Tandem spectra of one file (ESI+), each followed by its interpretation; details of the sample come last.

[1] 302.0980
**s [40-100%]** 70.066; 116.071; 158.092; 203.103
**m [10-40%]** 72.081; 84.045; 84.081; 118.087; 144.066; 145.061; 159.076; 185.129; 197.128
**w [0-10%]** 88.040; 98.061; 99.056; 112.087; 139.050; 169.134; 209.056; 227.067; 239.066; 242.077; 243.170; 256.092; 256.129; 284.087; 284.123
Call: Tentative composition C11H16N3O7+. Elutes at 124 s.
Peak formulas, by exact mass: 70.066: C4H8N+; 72.081: C4H10N+; 84.045: C4H6NO+; 84.081: C5H10N+; 88.040: C3H6NO2+; 98.061: C5H8NO+; 99.056: C4H7N2O+; 112.087: C5H10N3+; 116.071: C5H10NO2+; 118.087: C5H12NO2+; 139.050: C6H7N2O2+; 144.066: C6H10NO3+; 145.061: C5H9N2O3+; 158.092: C6H12N3O2+; 159.076: C6H11N2O3+; 203.103: C8H15N2O4+ loss of C3HNO3; 209.056: C9H9N2O4+ loss of C2H7NO3; 227.067: C9H11N2O5+ loss of C2H5NO2; 239.066: C10H11N2O5+ loss of CH5NO2; 242.077: C9H12N3O5+ loss of C2H4O2; 256.092: C10H14N3O5+ loss of CH2O2

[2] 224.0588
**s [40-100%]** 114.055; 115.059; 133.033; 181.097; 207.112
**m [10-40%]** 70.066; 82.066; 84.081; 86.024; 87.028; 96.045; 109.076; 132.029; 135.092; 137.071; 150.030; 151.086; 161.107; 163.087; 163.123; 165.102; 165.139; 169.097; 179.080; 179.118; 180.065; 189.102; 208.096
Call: Tentative composition C7H14NO5S+. This ion alone may not settle the call. Much of the strong signal is not assigned to this ion. Elutes at 123 s.

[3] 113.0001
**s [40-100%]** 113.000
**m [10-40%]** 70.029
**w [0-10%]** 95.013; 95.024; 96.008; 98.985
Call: Unknown. Elutes at 131 s.

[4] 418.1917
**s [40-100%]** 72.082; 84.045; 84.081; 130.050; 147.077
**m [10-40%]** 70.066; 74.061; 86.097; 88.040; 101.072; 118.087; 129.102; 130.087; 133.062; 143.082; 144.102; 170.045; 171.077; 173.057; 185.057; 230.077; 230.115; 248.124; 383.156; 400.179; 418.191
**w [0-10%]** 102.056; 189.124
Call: Mass differences fit H2O + NH3 to 383.156. Low-mass fragments fit 171.077 C7H11N2O3+, 147.077 C5H11N2O3+, 144.102 C7H14NO2+, 143.082 C6H11N2O2+, 130.050 C5H8NO3+, 129.102 C6H13N2O+, 101.072 C4H9N2O+, 88.040 C3H6NO2+, 84.081 C5H10N+, 84.045 C4H6NO+. Often a marker: 84.081 (lysine or pipecolate immonium), 84.045 (glutamate or glutamine fragment); isomers are possible. Elutes at 120 s.

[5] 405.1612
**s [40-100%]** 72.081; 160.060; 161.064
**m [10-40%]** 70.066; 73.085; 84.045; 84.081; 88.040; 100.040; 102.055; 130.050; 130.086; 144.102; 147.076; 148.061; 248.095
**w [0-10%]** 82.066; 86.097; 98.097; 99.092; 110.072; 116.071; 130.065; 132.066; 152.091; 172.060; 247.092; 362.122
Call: Low-mass fragments fit 160.060 C6H10NO4+, 148.061 C5H10NO4+, 147.076 C5H11N2O3+, 144.102 C7H14NO2+, 132.066 C5H10NO3+, 130.086 C6H12NO2+, 130.065 C9H8N+, 130.050 C5H8NO3+, 116.071 C5H10NO2+, 110.072 C5H8N3+, 102.055 C4H8NO2+, 100.040 C4H6NO2+, 99.092 C5H11N2+, 84.081 C5H10N+, 84.045 C4H6NO+, 70.066 C4H8N+. Often a marker: 84.081 (lysine or pipecolate immonium), 84.045 (glutamate or glutamine fragment), 70.066 (proline immonium); isomers are possible. Elutes at 135 s.

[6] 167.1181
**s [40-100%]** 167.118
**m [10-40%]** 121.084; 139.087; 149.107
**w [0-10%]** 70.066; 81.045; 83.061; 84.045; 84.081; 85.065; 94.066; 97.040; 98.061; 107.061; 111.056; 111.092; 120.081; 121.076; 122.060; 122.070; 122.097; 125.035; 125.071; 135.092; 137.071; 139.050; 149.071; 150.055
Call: Tentative composition C9H15N2O+. Elutes at 140 s.
Candidates for C9H14N2O [M+H]+, with the chance of each: 24% CCC(C)c1nccnc1OC; 76% not listed
Peak formulas, by exact mass: 70.066: C4H8N+ loss of C5H7NO; 81.045: C4H5N2+ loss of C5H10O; 83.061: C4H7N2+ loss of C5H8O; 84.045: C4H6NO+ loss of C5H9N; 84.081: C5H10N+ loss of C4H5NO; 85.065: C5H9O+ loss of C4H6N2; 94.066: C6H8N+ loss of C3H7NO; 97.040: C4H5N2O+ loss of C5H10; 98.061: C5H8NO+ loss of C4H7N; 107.061: C6H7N2+ loss of C3H8O; 111.056: C5H7N2O+ loss of C4H8; 111.092: C6H11N2+ loss of C3H4O; 120.081: C8H10N+ loss of CH5NO; 121.076: C7H9N2+ loss of C2H6O; 122.060: C7H8NO+ loss of C2H7N; 122.097: C8H12N+ loss of CH3NO; 125.071: C6H9N2O+ loss of C3H6; 135.092: C8H11N2+ loss of CH4O; 137.071: C7H9N2O+ loss of C2H6; 139.087: C7H11N2O+ loss of C2H4; 149.107: C9H13N2+ loss of H2O; 167.118: C9H15N2O+ precursor

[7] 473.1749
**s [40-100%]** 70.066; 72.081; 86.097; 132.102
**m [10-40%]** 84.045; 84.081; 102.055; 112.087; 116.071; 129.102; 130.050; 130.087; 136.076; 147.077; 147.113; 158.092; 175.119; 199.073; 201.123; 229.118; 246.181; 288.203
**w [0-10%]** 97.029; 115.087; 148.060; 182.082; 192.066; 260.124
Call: Low-mass fragments fit 158.092 C6H12N3O2+, 147.113 C6H15N2O2+, 147.077 C5H11N2O3+, 136.076 C8H10NO+, 132.102 C6H14NO2+, 130.087 C6H12NO2+, 130.050 C5H8NO3+, 129.102 C6H13N2O+, 116.071 C5H10NO2+, 115.087 C5H11N2O+, 112.087 C5H10N3+, 102.055 C4H8NO2+, 97.029 C5H5O2+, 86.097 C5H12N+, 84.081 C5H10N+, 84.045 C4H6NO+. Often a marker: 86.097 (leucine or isoleucine immonium), 84.081 (lysine or pipecolate immonium), 84.045 (glutamate or glutamine fragment); isomers are possible. Elutes at 126 s.

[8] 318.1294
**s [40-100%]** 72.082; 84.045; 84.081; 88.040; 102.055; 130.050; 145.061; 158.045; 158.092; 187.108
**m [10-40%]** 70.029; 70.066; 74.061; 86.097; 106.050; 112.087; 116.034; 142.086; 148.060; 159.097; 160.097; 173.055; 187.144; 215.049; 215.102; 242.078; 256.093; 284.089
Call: Likely formula C12H19N3O7 ([M+H]+, ion C12H20N3O7+). Elutes at 127 s.
Peak formulas, by exact mass: 70.029: C3H4NO+; 70.066: C4H8N+; 72.082: C4H10N+; 74.061: C3H8NO+; 84.045: C4H6NO+; 84.081: C5H10N+; 86.097: C5H12N+; 88.040: C3H6NO2+; 102.055: C4H8NO2+; 106.050: C3H8NO3+; 112.087: C5H10N3+; 116.034: C4H6NO3+; 130.050: C5H8NO3+; 142.086: C7H12NO2+; 145.061: C5H9N2O3+; 148.060: C5H10NO4+; 158.045: C6H8NO4+; 158.092: C6H12N3O2+; 160.097: C7H14NO3+; 173.055: C6H9N2O4+; 187.108: C8H15N2O3+; 187.144: C9H19N2O2+; 242.078: C9H12N3O5+ loss of C3H8O2; 256.093: C10H14N3O5+ loss of C2H6O2; 284.089: C11H14N3O6+ loss of CH6O

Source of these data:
Species named by the depositors: Streptomyces
Instrument: Q Exactive
Extract: methanol
Genotype: wild type
Medium: SY
Title: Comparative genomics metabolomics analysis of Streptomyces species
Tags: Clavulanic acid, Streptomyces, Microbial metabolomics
